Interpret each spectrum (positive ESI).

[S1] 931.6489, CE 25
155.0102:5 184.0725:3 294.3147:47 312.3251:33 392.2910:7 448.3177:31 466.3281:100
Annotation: Best ion formula, uncertain: C46H97N2O12P2+. (p = 0.55). Retention time: 3.3 min.
Fragment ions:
466.3281 C23H49NO6P+
448.3177 C23H47NO5P+
294.3147 C20H40N+
155.0102 C3H8O5P+

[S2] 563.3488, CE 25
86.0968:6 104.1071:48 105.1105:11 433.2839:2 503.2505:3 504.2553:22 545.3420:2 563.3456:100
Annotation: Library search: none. Formula: undetermined. By mass alone: 104.1071 C5H14NO+, 86.0968 C5H12N+. The spectrum may be mixed. Retention time: 2.8 min.

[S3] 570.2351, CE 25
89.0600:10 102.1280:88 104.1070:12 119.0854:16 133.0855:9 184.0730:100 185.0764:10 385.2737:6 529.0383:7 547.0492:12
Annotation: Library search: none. Formula: undetermined. By mass alone: 119.0854 C9H11+, 104.1070 C5H14NO+, 102.1280 C6H16N+, 89.0600 C4H9O2+. The spectrum may be mixed. Retention time: 3.7 min.

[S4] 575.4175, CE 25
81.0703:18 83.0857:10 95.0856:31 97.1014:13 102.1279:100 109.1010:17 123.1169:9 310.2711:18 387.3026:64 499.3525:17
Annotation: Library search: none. Formula: undetermined. By mass alone: 123.1169 C9H15+, 109.1010 C8H13+, 102.1279 C6H16N+, 97.1014 C7H13+, 95.0856 C7H11+, 83.0857 C6H11+, 81.0703 C6H9+. Retention time: 3.5 min.

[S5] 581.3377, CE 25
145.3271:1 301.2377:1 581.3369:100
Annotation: The ion is C29H54KN2O5S+. Another ion of the same compound would help confirm this. Retention time: 3.6 min.

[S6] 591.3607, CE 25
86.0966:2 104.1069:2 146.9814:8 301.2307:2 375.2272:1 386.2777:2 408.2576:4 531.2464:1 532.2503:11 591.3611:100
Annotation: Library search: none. Formula: undetermined. By mass alone: 104.1069 C5H14NO+, 86.0966 C5H12N+. Retention time: 3.6 min.

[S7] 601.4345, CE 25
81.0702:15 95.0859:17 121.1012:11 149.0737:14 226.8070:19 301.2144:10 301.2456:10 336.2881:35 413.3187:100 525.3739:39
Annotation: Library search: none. Formula: undetermined. By mass alone: 121.1012 C9H13+, 95.0859 C7H11+, 81.0702 C6H9+. Retention time: 3.6 min.

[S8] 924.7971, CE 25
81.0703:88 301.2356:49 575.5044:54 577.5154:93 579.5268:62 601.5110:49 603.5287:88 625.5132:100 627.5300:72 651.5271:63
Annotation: The ion is C59H106NO6+. Retention time: 3.6 min.

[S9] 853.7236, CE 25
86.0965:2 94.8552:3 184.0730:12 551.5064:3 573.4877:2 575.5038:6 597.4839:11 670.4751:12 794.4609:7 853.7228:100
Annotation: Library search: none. Formula: undetermined. By mass alone: 86.0965 C5H12N+. Retention time: 3.4 min.

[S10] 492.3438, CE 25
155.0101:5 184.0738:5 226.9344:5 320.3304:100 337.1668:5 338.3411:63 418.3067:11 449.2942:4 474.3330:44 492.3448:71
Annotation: Probably LPE O-20:2, C25H50NO6P, as [M+H]+. (p = 0.89). Retention time: 3.4 min.
Fragment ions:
492.3448 C25H51NO6P+ precursor
474.3330 C25H49NO5P+ (H2O lost)
338.3411 C22H44NO+
320.3304 C22H42N+
184.0738 C5H15NO4P+
155.0101 C3H8O5P+

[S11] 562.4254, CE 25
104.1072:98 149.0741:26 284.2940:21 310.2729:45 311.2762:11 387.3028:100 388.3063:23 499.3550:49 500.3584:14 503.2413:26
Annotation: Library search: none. Formula: undetermined. By mass alone: 104.1072 C5H14NO+. Retention time: 3.5 min.

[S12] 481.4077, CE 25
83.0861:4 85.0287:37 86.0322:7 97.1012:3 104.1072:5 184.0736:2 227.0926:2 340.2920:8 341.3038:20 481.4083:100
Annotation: The ion is C29H54NO4+. Likely class: Fatty Acyls. The selected precursor is its M+1 isotope peak. (p = 0.91). Retention time: 2.9 min.

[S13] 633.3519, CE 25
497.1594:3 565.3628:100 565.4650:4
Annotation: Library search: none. Formula candidates: C37H49N2O7+ (score 0.10, explains 51%). Retention time: 3.6 min.

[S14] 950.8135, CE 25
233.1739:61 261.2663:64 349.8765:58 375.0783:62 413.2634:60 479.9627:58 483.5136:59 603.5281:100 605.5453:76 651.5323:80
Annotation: The ion is C61H108NO6+. Retention time: 3.7 min.

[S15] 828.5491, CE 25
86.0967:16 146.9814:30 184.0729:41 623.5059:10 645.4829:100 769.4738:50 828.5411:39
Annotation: Best ion formula, uncertain: C46H80NNaO8P+. Likely class: Glycerophospholipids. (p = 0.63). Retention time: 3.4 min.
Fragment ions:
623.5059 C41H67O4+
146.9814 C2H5NaO4P+
86.0967 C5H12N+

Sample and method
Source: Mus musculus
Instrument: Thermo Q Exactive Plus Orbitrap
Sample: treatment: 24 h fasting then N-acetylcysteine; time: 3 h NAC; method: positive mode, reversed phase C18; material: liver; genotype: wild type; chromatography: Reversed phase; ACQUITY UPLC CSH C18 (100 x 2.1mm,1.7um)
Project: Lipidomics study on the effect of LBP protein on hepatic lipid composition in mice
